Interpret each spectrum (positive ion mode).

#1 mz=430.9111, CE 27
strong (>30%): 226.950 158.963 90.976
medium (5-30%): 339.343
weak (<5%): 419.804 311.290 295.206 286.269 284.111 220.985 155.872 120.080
Reads as inorganic or metal-containing ion. tR 6.7 min.

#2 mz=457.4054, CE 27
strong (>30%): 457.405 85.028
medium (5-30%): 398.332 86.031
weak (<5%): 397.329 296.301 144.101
Precursor loses C3H9N to 398.332. The ion is C27H54NO4+. Class: Fatty Acyls. The selected precursor is its M+1 isotope peak. tR 6.8 min.

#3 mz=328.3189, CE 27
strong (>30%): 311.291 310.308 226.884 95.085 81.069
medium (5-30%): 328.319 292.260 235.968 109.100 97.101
Precursor loses NH3 to 311.291, H2O to 310.308. Tentatively NAE 18:0, CCCCCCCCCCCCCCCCCC(=O)NCCO or a related isomer (C20H41NO2, [M+H]+). tR 6.8 min.
Chance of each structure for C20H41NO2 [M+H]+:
  NAE 18:0, CCCCCCCCCCCCCCCCCC(=O)NCCO, p=11%
  something else, p=89%

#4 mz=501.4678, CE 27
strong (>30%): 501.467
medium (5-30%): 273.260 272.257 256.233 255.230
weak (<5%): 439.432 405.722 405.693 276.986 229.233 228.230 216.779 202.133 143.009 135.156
Tentative composition C30H62NO4+. The selected precursor is its M+1 isotope peak. tR 6.8 min.

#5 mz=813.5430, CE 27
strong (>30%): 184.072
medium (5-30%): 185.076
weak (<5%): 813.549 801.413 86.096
Tentative composition C44H79NO10P+. The selected precursor is its M+1 isotope peak. tR 6.8 min.

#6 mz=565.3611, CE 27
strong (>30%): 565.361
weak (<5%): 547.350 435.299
Precursor loses H2O to 547.350. C29H54N2NaO5S+; most likely C29H54N2O5S as [M+Na]+. No structure assigned. Class: Fatty Acyls. This ion alone may not settle the call. tR 6.8 min.

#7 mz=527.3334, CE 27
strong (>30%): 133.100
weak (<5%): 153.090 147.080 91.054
Tentative composition C32H47O6+. tR 6.8 min.

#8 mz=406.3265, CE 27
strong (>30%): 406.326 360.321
Precursor loses CH2O2 to 360.321. Tentative composition C23H45NNaO3+. This scan alone may not settle the call. tR 6.8 min.
Chance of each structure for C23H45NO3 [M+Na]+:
  Serinolamide A, CCCCCCCCCCCCCC=CCCC(=O)N(C)C(CO)COC, p=17%
  something else, p=83%

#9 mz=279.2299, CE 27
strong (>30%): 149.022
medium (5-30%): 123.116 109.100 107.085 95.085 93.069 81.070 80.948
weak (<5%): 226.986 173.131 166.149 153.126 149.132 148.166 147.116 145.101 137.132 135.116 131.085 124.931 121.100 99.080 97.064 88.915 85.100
The ion is C18H31O2+. Much of the strong signal is not assigned to this ion. tR 6.8 min.

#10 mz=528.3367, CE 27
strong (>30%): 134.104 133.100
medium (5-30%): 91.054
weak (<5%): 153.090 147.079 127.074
Tentative composition C32H47O6+. The selected precursor is its M+1 isotope peak. tR 6.8 min.

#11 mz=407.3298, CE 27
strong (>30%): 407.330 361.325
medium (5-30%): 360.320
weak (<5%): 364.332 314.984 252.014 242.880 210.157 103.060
Precursor loses CH2O2 to 361.325. Tentative composition C23H45NNaO3+. The selected precursor is its M+1 isotope peak. tR 6.8 min.

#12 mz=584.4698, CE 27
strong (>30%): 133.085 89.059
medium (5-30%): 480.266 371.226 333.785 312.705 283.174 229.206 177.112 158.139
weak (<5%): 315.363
Tentatively CCCCCCCCCCCCCCOCCOCCOCCOCCOCCOCCOCCOCCO or a related isomer (C30H62O9, [M+NH4]+). Class: Organooxygen compounds. tR 6.8 min.
Chance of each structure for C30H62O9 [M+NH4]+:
  CCCCCCCCCCCCCCOCCOCCOCCOCCOCCOCCOCCOCCO, p=60%
  something else, p=40%

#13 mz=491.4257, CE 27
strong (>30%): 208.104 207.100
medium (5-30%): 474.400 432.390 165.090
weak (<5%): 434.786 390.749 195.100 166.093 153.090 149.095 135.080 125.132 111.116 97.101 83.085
Precursor loses NH3 to 474.400. Tentatively alpha-TOCHOPHERYL ACETATE, CC(=O)Oc1c(C)c(C)c2c(c1C)CCC(C)(CCCC(C)CCCC(C)CCCC(C)C)O2 or a related isomer (C31H52O3, [M+NH4]+). The selected precursor is its M+1 isotope peak. tR 6.8 min.

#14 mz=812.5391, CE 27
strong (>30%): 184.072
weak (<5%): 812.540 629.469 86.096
Likely the lipid PC 36:5;O2 (C44H78NO10P, [M+H]+). tR 6.8 min.

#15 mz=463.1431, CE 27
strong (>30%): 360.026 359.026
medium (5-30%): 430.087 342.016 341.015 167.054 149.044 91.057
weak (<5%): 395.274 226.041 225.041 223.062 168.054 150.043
Reads as siloxane background ion. This scan alone may not settle the call. tR 6.8 min.

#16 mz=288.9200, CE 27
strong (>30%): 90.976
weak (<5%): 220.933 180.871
Reads as inorganic or metal-containing ion. tR 6.8 min.

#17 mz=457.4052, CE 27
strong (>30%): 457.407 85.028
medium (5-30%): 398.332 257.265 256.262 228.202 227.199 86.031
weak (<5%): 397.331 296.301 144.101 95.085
Precursor loses C3H9N to 398.332. Tentative composition C27H54NO4+. The selected precursor is its M+1 isotope peak. tR 6.9 min.

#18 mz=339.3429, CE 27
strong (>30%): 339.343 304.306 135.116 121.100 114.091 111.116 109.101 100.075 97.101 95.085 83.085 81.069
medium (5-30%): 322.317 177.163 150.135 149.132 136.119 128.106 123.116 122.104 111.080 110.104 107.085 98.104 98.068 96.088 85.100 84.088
Precursor loses NH3 to 322.317, H2O + NH3 to 304.306. A weak lead: FA 22:1 amide, C22H43NO, [M+H]+. The selected precursor is its M+1 isotope peak. tR 6.9 min.

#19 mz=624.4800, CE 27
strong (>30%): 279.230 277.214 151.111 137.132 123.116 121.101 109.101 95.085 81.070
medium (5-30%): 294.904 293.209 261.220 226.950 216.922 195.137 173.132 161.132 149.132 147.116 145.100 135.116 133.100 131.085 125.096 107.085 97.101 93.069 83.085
Tentative composition C36H66NO7+. tR 6.9 min.
Chance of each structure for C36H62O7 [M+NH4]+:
  CCCCCC1OC1CC=CCCCCCCCC(=O)OOOC(=O)CCCCCCCC=CCC1OC1CCCCC (in silico), p=12%
  something else, p=88%

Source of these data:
Source: Helicoverpa armigera
Instrument: Thermo Fusion Tribrid Orbitrap
Material: whole larvae
Medium: artificial diet
Treatment: artificial diet with rCanPI-7 protease inhibitor
Method: positive mode
Time: mid response (12-24 h)
Run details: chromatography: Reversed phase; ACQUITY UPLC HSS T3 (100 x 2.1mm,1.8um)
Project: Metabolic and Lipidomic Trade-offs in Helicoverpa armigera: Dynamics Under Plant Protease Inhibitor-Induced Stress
